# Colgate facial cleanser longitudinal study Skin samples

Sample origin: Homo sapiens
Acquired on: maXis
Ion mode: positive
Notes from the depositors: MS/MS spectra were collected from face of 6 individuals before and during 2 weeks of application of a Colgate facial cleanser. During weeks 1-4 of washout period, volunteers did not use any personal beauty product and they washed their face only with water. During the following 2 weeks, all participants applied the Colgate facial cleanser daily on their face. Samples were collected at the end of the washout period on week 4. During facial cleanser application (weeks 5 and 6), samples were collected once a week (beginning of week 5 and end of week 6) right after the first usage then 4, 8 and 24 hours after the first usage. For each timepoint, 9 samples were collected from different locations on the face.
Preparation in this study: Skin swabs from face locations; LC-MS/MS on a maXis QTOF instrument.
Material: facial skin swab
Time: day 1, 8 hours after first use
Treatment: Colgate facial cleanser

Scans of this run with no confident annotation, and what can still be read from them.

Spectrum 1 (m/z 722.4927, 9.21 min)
MAIN PEAKS (over 10%) at m/z 327.0799	383.1356	439.2008 [C26H32O4P+]	495.2651 [C30H40O4P+]	496.2668	551.3266 [C34H48O4P+]	552.3343	607.3915	608.3924	663.4520 [C42H64O4P+]	664.4554	665.4622 [C42H66O4P+].
OTHER PEAKS (up to 10%) at m/z 384.1406	440.1991 [C25H31NO4P+]	609.4013 [C38H58O4P+].
Interpretation: Ion formula probably C44H69NO5P+. Confidence 0.58.

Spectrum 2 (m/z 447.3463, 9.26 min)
MAIN PEAKS (over 10%) at m/z 149.0220 [C8H5O3+]	167.0354	307.1931	445.2449.
OTHER PEAKS (up to 10%) at m/z 81.0707 [C6H9+]	97.1048	141.1623 [C10H21+]	193.1592 [C13H21O+]	195.1219	213.1167	216.0782	243.1306	359.0197	429.0841	445.3073.
Interpretation: C28H47O4+; most likely C28H46O4 as [M+H]+. No structure assigned. A better scan would help confirm this. Confidence 0.84.

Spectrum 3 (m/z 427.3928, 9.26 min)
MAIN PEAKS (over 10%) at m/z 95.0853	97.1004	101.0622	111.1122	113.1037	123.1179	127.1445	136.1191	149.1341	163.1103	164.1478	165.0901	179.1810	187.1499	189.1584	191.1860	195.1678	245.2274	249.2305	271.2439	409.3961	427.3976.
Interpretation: Low-mass fragments fit 97.1004 C7H13+, 95.0853 C7H11+. No formula scored well. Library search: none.

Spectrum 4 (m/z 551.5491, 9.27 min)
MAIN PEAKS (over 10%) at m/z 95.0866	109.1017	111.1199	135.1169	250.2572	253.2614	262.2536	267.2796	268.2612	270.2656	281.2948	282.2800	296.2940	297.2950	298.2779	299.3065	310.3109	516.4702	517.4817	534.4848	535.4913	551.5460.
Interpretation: Low-mass fragments fit 135.1169 C10H15+, 109.1017 C8H13+. Candidate ion formulas, none certain: C35H71N2O2+ (score 0.21, explains 63%). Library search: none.

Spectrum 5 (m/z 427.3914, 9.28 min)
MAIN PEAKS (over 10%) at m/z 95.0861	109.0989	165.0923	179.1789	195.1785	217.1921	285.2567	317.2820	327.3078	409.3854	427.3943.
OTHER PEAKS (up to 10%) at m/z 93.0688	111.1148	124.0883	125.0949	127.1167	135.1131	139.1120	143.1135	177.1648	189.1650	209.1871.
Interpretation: The ion is C30H51O+. A better scan would help confirm this.

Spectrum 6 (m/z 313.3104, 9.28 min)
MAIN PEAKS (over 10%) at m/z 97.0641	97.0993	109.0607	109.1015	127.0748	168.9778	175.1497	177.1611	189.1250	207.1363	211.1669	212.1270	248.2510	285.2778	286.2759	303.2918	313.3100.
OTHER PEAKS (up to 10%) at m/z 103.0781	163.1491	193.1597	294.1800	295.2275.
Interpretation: C20H41O2+; most likely C20H40O2 as [M+H]+. No structure assigned.

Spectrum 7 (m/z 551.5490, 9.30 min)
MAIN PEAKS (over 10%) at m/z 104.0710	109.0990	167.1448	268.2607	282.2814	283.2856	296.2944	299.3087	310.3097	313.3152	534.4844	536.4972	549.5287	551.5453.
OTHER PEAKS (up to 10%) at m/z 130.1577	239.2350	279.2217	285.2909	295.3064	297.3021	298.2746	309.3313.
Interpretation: Low-mass fragments fit 130.1577 C8H20N+, 104.0710 C4H10NO2+. No formula scored well. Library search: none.

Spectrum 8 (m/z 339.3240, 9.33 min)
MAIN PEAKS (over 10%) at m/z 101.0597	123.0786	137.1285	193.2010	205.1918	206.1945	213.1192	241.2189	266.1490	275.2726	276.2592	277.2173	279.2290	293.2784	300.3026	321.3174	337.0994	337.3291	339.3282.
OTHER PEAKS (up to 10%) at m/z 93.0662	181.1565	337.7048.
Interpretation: Ion formula probably C22H43O2+. A better scan would help confirm this.
